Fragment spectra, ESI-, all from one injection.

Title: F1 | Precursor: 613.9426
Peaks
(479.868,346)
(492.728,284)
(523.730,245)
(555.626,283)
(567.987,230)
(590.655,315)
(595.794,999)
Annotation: Reads as inorganic or metal-containing ion. Estimated probability 0.65. The spectrum may be mixed. Observed at 866 s. CE 35.

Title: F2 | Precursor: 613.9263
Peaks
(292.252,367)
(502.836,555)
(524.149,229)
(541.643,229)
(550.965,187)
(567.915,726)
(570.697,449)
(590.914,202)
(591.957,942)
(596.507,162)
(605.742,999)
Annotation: Reads as inorganic or metal-containing ion. Estimated probability 0.65. The spectrum may be mixed. Observed at 838 s. CE 35.

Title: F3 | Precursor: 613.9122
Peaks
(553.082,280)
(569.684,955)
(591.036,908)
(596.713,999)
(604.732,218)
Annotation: Reads as inorganic or metal-containing ion. Estimated probability 0.65. The spectrum may be mixed. Observed at 877 s. CE 35.

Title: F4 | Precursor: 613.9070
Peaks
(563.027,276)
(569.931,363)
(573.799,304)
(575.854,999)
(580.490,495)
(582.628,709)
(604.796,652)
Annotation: Reads as inorganic or metal-containing ion. Estimated probability 0.65. Observed at 1008 s. CE 35.

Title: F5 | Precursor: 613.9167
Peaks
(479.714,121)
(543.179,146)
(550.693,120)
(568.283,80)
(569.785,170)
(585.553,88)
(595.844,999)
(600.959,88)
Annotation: Reads as inorganic or metal-containing ion. Estimated probability 0.65. The spectrum may be mixed. Observed at 930 s. CE 35.

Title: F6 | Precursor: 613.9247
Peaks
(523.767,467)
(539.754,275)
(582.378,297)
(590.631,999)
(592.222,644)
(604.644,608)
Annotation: Reads as inorganic or metal-containing ion. Estimated probability 0.65. Observed at 1000 s. CE 35.

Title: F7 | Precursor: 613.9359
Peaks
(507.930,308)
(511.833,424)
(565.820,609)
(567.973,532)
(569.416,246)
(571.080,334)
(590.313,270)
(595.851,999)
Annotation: Reads as inorganic or metal-containing ion. Estimated probability 0.65. The spectrum may be mixed. Observed at 951 s. CE 35.

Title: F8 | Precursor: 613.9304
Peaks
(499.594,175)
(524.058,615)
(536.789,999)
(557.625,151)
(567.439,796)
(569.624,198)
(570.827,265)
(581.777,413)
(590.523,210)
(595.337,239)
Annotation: Reads as inorganic or metal-containing ion. Estimated probability 0.65. Observed at 909 s. CE 35.

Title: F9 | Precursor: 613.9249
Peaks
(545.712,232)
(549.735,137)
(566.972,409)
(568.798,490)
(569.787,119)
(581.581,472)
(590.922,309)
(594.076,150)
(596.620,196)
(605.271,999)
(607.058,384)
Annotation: Reads as inorganic or metal-containing ion. Estimated probability 0.65. The spectrum may be mixed. Observed at 901 s. CE 35.

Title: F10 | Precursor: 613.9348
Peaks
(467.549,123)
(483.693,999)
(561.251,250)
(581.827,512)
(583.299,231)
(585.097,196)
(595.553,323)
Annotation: Reads as inorganic or metal-containing ion. Estimated probability 0.65. The spectrum may be mixed. Observed at 868 s. CE 35.

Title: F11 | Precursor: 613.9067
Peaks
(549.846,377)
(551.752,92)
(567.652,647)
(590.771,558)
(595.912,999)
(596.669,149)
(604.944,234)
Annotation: Reads as inorganic or metal-containing ion. Estimated probability 0.65. The spectrum may be mixed. Observed at 891 s. CE 35.

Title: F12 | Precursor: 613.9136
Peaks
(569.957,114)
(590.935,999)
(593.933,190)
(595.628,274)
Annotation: Reads as inorganic or metal-containing ion. Estimated probability 0.65. The spectrum may be mixed. Observed at 927 s. CE 35.

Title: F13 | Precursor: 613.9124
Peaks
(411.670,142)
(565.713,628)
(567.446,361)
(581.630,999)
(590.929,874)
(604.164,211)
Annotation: Reads as inorganic or metal-containing ion. Estimated probability 0.65. The spectrum may be mixed. Observed at 1021 s. CE 35.

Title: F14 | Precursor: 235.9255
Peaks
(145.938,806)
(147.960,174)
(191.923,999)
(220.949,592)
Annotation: Reads as inorganic or metal-containing ion. Estimated probability 0.65. The spectrum may be mixed. Observed at 832 s. CE 35.

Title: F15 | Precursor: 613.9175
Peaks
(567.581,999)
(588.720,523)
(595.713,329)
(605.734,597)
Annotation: Reads as inorganic or metal-containing ion. Estimated probability 0.65. The spectrum may be mixed. Observed at 888 s. CE 35.

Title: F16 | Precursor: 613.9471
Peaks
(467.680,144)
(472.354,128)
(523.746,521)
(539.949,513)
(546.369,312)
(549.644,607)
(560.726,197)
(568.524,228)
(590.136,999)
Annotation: Reads as inorganic or metal-containing ion. Estimated probability 0.65. The spectrum may be mixed. Observed at 964 s. CE 35.

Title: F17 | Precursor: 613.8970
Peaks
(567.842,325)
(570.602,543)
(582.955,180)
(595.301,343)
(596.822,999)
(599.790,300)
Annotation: Reads as inorganic or metal-containing ion. Estimated probability 0.65. The spectrum may be mixed. Observed at 1023 s. CE 35.

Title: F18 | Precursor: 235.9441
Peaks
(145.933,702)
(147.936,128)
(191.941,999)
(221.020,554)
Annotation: Reads as inorganic or metal-containing ion. Estimated probability 0.65. The spectrum may be mixed. Observed at 846 s. CE 35.

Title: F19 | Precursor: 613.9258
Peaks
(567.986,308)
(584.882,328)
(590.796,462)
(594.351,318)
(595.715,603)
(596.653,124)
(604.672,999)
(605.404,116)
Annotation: Reads as inorganic or metal-containing ion. Estimated probability 0.65. Observed at 943 s. CE 35.

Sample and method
Instrument: LTQ-FT (Thermo Fisher Scientific)
Sample metadata: blank injection
Dataset: LC-MS analysis of parsley
